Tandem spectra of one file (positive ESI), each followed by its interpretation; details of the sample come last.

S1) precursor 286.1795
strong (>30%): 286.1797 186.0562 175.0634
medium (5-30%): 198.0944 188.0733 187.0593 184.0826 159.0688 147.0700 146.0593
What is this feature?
C18H24NO2+; most likely C18H23NO2 as [M+H]+. No structure assigned. (p = 0.77). Retention 6.4 min.
Possible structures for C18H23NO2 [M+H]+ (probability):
  1-hydroxy-2-(non-1-en-1-yl)quinolin-4-one, CCCCCCCC=Cc1cc(=O)c2ccccc2n1O: 15%
  not listed: 85%
Assigned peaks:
  286.1797 = C18H24NO2+ precursor
  186.0562 = C11H8NO2+
  146.0593 = C9H8NO+

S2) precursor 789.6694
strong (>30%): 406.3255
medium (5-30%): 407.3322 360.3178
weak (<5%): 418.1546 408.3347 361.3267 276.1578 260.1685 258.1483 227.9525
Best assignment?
Tentative composition C46H90N2NaO6+. (p = 0.51). Retention 6.6 min.
Assigned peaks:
  406.3255 = C23H45NNaO3+

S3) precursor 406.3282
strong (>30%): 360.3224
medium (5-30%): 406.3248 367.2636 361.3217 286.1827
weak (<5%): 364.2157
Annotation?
Tentative composition C25H45NOP+. Possibly formed in the source. Retention 6.6 min.

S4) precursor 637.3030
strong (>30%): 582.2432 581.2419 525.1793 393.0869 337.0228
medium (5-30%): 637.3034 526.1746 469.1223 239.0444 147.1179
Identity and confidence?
Tentative composition C33H51O8P2+. (p = 0.58). Retention 6.2 min.
Possible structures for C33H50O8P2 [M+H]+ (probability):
  CC(C)(C)c1ccc(OP2(=O)OCC3(CO2)COP(=O)(Oc2ccc(C(C)(C)C)cc2C(C)(C)C)OC3)c(C(C)(C)C)c1: 47%
  not listed: 53%
Assigned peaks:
  637.3034 = C33H51O8P2+ precursor
  581.2419 = C29H43O8P2+ (C4H8 lost)
  525.1793 = C25H35O8P2+
  469.1223 = C21H27O8P2+
  393.0869 = C15H23O8P2+
  147.1179 = C11H15+

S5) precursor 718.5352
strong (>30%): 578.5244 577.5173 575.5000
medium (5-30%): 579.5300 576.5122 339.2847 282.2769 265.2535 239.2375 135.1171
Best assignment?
A weak lead: PE 34:1, C39H76NO8P, [M+H]+. A better scan would help confirm this. (p = 0.57). Retention 6.5 min.
Assigned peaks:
  578.5244 = C33H73NO4P+
  577.5173 = C37H69O4+
  576.5122 = C33H71NO4P+
  282.2769 = C18H36NO+
  265.2535 = C18H33O+
  239.2375 = C16H31O+
  135.1171 = C10H15+

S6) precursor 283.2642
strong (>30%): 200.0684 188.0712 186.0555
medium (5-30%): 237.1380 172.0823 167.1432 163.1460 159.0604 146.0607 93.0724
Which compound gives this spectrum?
Tentative composition C18H35O2+. A better scan would help confirm this. Some main peaks are unassigned, so the spectrum may be mixed. Retention 6.5 min.

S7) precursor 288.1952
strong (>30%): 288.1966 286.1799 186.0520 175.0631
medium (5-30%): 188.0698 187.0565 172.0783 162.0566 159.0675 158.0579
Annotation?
Ion formula C18H26NO2+; adduct and structure open. Retention 6.6 min.

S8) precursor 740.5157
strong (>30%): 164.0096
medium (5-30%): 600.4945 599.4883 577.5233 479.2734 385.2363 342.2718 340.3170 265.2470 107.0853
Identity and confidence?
Tentative composition C39H76NNaO8P+. A better scan would help confirm this. (p = 0.65). Retention 6.7 min.
Assigned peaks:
  340.3170 = C21H42NO2+
  265.2470 = C16H34NaO+
  107.0853 = C8H11+

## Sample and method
Organism: Pseudomonas aeruginosa
Mass spectrometer: microTOF LC
Sample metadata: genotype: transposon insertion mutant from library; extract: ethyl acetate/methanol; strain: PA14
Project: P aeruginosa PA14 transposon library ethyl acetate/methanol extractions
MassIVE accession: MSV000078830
